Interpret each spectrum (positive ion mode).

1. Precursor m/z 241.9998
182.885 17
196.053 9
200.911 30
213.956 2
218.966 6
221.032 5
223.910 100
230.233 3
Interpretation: Reads as inorganic or metal-containing ion. A better scan would help confirm this. Estimated probability 0.78. RT = 10.5 min Collision energy 35.

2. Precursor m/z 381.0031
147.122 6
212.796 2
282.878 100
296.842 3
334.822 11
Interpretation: Reads as inorganic or metal-containing ion. Estimated probability 0.65. RT = 10.6 min Collision energy 35.

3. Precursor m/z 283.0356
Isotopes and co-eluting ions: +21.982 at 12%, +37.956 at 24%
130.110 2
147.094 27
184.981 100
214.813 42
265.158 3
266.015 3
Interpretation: Reads as inorganic or metal-containing ion. Estimated probability 0.65. RT = 10.6 min Collision energy 35.

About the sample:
Listed for the study as a whole: Petroselinum crispum, blank sample
MS platform: LTQ-FT (Thermo Fisher Scientific)
Sample: tissue: root; cultivar: Paramount; organism: Petroselinum crispum; treatment: cultivation shelf grown
Study: LC-MS analysis of parsley
